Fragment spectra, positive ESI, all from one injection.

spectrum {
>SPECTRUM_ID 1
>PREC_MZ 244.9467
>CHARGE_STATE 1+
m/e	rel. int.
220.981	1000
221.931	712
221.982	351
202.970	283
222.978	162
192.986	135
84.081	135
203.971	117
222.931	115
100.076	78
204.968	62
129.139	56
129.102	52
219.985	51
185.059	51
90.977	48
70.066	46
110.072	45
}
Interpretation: Reads as inorganic or metal-containing ion. tR 0.2 min.

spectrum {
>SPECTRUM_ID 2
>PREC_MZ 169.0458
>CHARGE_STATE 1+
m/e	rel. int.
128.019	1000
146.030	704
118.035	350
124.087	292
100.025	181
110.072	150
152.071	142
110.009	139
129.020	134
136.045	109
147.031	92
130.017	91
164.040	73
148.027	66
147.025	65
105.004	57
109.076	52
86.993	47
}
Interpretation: Reads as magnesium adduct ion (MgC5H9N2O3+). This scan alone may not settle the call. tR 0.2 min.

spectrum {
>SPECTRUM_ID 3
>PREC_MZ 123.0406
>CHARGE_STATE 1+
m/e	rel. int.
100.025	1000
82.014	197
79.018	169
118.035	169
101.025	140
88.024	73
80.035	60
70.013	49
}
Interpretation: Reads as magnesium adduct ion (MgC4H7N2O+). tR 0.2 min.

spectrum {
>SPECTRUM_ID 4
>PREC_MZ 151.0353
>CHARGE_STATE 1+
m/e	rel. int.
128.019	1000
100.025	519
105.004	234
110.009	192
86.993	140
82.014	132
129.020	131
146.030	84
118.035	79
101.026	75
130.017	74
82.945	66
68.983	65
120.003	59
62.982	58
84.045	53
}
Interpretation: Reads as magnesium adduct ion (MgC5H7N2O2+). tR 0.2 min.

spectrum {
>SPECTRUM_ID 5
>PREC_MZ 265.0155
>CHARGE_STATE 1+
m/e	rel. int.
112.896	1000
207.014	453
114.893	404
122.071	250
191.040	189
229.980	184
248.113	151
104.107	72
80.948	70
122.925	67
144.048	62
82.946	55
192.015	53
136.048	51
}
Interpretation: No confident match or formula. tR 0.2 min.

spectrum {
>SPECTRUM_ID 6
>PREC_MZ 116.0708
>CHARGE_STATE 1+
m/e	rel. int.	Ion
70.066	1000	C4H8N+ loss of CH2O2
72.081	441	C4H10N+ loss of CO2
116.071	276	C5H10NO2+ precursor
71.069	50
}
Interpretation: [M+H]+ of C5H9NO2; best candidate, uncertain: Proline, O=C(O)C1CCCN1. tR 0.2 min.
Ranked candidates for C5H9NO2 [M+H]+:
Proline, O=C(O)C1CCCN1: 0.66
2-imino-3-methylbutanoic acid, CC(C)C(=N)C(=O)O: 0.04
2-(prop-1-enylamino)acetic acid, CC=CNCC(=O)O: 0.03
something else: 0.27

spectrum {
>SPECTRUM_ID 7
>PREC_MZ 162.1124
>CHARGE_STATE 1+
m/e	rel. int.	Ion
162.112	1000	C7H16NO3+ precursor
120.966	272
103.039	261	C4H7O3+ loss of C3H9N
60.082	178	C3H10N+
85.029	141	C4H5O2+ loss of C3H11NO
84.045	80	C4H6NO+ loss of C3H10O2
116.071	77	C5H10NO2+ loss of C2H6O
102.092	77	C5H12NO+ loss of C2H4O2
98.060	73	C5H8NO+ loss of C2H8O2
100.022	73
69.034	47	C4H5O+ loss of C3H11NO2
70.066	37	C4H8N+ loss of C3H8O3
130.050	29
144.066	28
97.029	24
102.055	23	C4H8NO2+ loss of C3H8O
127.039	23
60.045	22	C2H6NO+
}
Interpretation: The ion is C7H16NO3+. tR 0.3 min.

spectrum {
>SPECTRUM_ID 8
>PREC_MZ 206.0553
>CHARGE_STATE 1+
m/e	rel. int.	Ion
146.982	1000	C2H5NaO4P+ loss of C3H9N
206.055	344	C5H14NNaO4P+ precursor
86.097	251	C5H12N+
148.043	142
160.060	94
162.058	78
104.071	70
84.045	70	C4H6NO+
102.038	59
142.050	55
109.029	47
170.081	44
147.985	44
}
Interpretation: C5H14NNaO4P+; most likely C5H14NO4P as [M+Na]+. No structure assigned. This scan alone may not settle the call. tR 0.3 min.
Ranked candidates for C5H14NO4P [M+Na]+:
Phosphocholine, C[N+](C)(C)CCOP(=O)([O-])O: 0.20
something else: 0.80

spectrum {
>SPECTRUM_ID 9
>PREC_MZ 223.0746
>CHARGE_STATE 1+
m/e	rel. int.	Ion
134.027	1000	C4H8NO2S+ loss of C3H7NO2
88.022	384	C3H6NS+
103.039	123	C4H7O3+
155.975	107
223.075	89	C7H15N2O4S+ precursor
200.973	87
56.050	71	C3H6N+
127.039	66	C6H7O3+ loss of CH8N2OS
136.023	45
135.031	44
177.935	44
109.029	42	C6H5O2+
126.092	42	C7H12NO+ loss of H3NO3S
}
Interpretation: [M+H]+ of C7H14N2O4S, probably Cystathionine, NC(CCSCC(N)C(=O)O)C(=O)O. tR 0.3 min.
Ranked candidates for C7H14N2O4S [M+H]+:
Cystathionine, NC(CCSCC(N)C(=O)O)C(=O)O: 0.82
something else: 0.18

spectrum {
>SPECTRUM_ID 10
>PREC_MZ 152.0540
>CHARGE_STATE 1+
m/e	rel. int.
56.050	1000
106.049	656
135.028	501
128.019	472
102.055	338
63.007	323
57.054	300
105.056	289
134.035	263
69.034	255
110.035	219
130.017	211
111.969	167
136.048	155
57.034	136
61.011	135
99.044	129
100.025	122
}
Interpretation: Losses from the precursor: NH3 to 135.028, CH2O2 to 106.049. By mass alone: 102.055 C4H8NO2+. tR 0.3 min.

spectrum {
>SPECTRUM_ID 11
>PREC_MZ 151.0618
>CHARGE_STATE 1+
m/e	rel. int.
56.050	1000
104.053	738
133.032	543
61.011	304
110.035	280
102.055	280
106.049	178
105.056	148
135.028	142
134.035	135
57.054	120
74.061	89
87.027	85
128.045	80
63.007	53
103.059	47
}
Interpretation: Best ion formula, uncertain: C6H7N4O+. Much of the strong signal is not assigned to this ion. tR 0.3 min.

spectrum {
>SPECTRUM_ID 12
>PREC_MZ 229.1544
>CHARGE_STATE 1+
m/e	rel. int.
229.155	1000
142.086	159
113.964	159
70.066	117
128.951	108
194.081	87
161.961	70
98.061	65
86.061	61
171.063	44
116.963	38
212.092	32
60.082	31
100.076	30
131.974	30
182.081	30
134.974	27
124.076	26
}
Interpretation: The ion is C11H21N2O3+. tR 0.3 min.

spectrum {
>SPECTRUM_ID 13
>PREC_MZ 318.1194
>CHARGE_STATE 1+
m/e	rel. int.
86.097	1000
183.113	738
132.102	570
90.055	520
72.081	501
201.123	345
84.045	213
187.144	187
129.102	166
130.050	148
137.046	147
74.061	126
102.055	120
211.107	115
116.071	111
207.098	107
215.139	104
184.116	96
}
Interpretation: Ranked ion formulas (unconfirmed): C14H16N5O4+ (score 0.68, explains 65%). Top candidate: [M+H]+ of C14H15N5O4. Assuming C14H16N5O4+: fragments: 137.046 C5H5N4O+, 130.050 C5H8NO3+, 116.071 C5H10NO2+, 102.055 C4H8NO2+, 90.055 C3H8NO2+, 84.045 C4H6NO+, 74.061 C3H8NO+, 72.081 C4H10N+. tR 0.4 min.

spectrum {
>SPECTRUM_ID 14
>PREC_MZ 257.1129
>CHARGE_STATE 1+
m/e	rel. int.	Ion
257.113	1000	C11H17N2O5+ precursor
104.107	851	C5H14NO+
125.071	619	C6H9N2O+
240.086	360	C11H14NO5+ loss of NH3
108.045	206	C6H6NO+
149.023	65	C8H5O3+
125.000	61
82.066	56	C5H8N+
241.089	55
184.073	52
86.097	46	C5H12N+
126.074	39
}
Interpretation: [M+H]+ of C11H16N2O5; best candidate, uncertain: 1-(beta-Ribofuranosyl)-1,4-dihydronicotinamide, NC(=O)C1=CN(C2OC(CO)C(O)C2O)C=CC1. tR 0.4 min.
Ranked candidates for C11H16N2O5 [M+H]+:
1-(beta-Ribofuranosyl)-1,4-dihydronicotinamide, NC(=O)C1=CN(C2OC(CO)C(O)C2O)C=CC1: 0.53
O=C(NC1OC(CO)C(O)C1O)C1=CN=CCC1: 0.04
something else: 0.43

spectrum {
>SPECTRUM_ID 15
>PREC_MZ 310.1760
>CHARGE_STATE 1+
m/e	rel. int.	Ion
213.123	1000	C10H17N2O3+ loss of C5H7NO
70.066	893	C4H8N+
310.176	321	C15H24N3O4+ precursor
126.055	245	C6H8NO2+
98.060	233	C5H8NO+
116.071	208	C5H10NO2+
195.113	150	C10H15N2O2+
214.127	104
167.118	70	C9H15N2O+
}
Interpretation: [M+H]+ of C15H23N3O4; probably Pro-Pro-Pro, O=C(O)C1CCCN1C(=O)C1CCCN1C(=O)C1CCCN1 or a near isomer. tR 0.4 min.
Ranked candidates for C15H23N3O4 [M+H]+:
Pro-Pro-Pro, O=C(O)C1CCCN1C(=O)C1CCCN1C(=O)C1CCCN1: 0.78
something else: 0.22

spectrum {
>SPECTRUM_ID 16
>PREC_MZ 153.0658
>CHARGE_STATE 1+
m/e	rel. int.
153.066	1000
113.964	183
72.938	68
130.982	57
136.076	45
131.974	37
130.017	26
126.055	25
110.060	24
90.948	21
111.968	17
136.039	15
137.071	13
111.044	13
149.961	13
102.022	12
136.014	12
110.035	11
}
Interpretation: C7H9N2O2+; most likely C7H8N2O2 as [M+H]+. No structure assigned. tR 0.4 min.

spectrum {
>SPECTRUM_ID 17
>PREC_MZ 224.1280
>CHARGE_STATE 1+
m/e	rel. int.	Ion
224.128	1000	C12H18NO3+ precursor
165.055	854	C9H9O3+ loss of C3H9N
60.082	718	C3H10N+
155.975	458
123.044	418	C7H7O2+
177.956	352
200.973	325
127.039	282	C6H7O3+ loss of C6H11N
147.044	230	C9H7O2+ loss of C3H11NO
134.027	229
137.964	196
141.959	162
109.029	158	C6H5O2+
156.983	157
113.964	147
119.049	110	C8H7O+
172.952	109
143.034	96
}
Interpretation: Best ion formula, uncertain: C12H18NO3+. tR 0.4 min.

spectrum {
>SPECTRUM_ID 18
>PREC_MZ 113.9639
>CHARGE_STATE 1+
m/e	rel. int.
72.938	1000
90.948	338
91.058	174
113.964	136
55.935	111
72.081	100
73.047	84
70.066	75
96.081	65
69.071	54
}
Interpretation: Reads as iron adduct ion (FeC2H4NO+). tR 0.4 min.

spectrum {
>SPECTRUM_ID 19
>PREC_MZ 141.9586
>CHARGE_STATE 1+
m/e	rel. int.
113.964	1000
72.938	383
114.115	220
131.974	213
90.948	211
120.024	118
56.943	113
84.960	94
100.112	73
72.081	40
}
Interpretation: Reads as inorganic or metal-containing ion. tR 0.4 min.

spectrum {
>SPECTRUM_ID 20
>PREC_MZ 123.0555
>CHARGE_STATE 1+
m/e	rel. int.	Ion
123.055	1000	C6H7N2O+ precursor
80.050	104	C5H6N+ loss of HNCO
79.018	54	C5H3O+ loss of CH4N2
96.045	43	C5H6NO+ loss of HCN
100.025	27
88.024	24
70.013	20
95.050	20
55.935	18
79.055	16
56.966	15
95.086	12
107.061	12
97.008	7
112.040	7
67.055	6	C5H7+ loss of CN2O
74.896	6
76.043	5
}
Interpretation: [M+H]+ of C6H6N2O, probably Nicotinamide, NC(=O)c1cccnc1. tR 0.5 min.
Ranked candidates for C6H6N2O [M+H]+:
Nicotinamide, NC(=O)c1cccnc1: 0.86
something else: 0.14

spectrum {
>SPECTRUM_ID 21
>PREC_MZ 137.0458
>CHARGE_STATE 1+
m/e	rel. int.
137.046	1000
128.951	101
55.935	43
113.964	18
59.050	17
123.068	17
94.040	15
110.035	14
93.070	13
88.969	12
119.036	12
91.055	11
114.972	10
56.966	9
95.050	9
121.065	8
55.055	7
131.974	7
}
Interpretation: C5H5N4O+; most likely C5H4N4O as [M+H]+. No structure assigned. tR 0.5 min.

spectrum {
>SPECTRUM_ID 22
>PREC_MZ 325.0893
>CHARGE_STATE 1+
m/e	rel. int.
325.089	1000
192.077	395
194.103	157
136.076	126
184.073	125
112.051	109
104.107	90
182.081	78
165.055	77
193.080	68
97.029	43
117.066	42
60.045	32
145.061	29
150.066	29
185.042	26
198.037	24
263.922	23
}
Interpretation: By mass alone: 145.061 C5H9N2O3+, 136.076 C8H10NO+, 117.066 C4H9N2O2+, 112.051 C4H6N3O+, 104.107 C5H14NO+, 97.029 C5H5O2+. Often a marker: 136.076 (tyrosine immonium), 104.107 (choline); isomers are possible. tR 0.5 min.

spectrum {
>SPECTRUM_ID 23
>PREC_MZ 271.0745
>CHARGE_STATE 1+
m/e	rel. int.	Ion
152.071	1000	C8H10NO2+
84.081	562	C5H10N+
271.075	500	C11H15N2O4S+ precursor
157.990	421
127.087	345	C6H11N2O+
70.066	345	C4H8N+
173.128	260
217.975	186
219.076	181	C11H11N2O3+ loss of H4OS
176.095	181	C10H12N2O+•
227.085	179	C10H15N2O2S+ loss of CO2
168.138	153
203.995	146
150.055	133	C8H8NO2+
237.087	125	C11H13N2O4+ loss of H2S
131.974	96	C3H2NO3S+
185.984	91
116.071	90	C5H10NO2+
}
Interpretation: C11H15N2O4S+; most likely C11H14N2O4S as [M+H]+. No structure assigned. tR 0.5 min.
Ranked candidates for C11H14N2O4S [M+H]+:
Cc1ncc(CO)c(C2NC(C(=O)O)CS2)c1O: 0.23
Cc1ncc(CO)c(C=NC(CS)C(=O)O)c1O (in silico): 0.04
something else: 0.73

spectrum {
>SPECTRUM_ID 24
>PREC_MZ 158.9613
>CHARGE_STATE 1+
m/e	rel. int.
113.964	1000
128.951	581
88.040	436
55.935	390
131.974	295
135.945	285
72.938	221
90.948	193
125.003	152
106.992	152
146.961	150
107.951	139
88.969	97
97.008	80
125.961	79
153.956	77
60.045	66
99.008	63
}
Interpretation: Reads as inorganic or metal-containing ion. tR 0.5 min.

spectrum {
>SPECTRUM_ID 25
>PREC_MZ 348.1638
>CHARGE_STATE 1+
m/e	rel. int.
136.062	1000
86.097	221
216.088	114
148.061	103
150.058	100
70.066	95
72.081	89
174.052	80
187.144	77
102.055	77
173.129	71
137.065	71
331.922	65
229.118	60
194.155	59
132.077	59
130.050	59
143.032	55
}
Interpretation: By mass alone: 173.129 C8H17N2O2+, 148.061 C5H10NO4+, 136.062 C5H6N5+, 130.050 C5H8NO3+, 102.055 C4H8NO2+, 86.097 C5H12N+, 72.081 C4H10N+. Often a marker: 136.062 (protonated adenine), 86.097 (leucine or isoleucine immonium); isomers are possible. tR 0.5 min.

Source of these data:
Organism or sample type: Homo sapiens
Mass spectrometer: Q Exactive
Study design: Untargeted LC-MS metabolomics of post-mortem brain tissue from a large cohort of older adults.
Sample: material: brain tissue
Study: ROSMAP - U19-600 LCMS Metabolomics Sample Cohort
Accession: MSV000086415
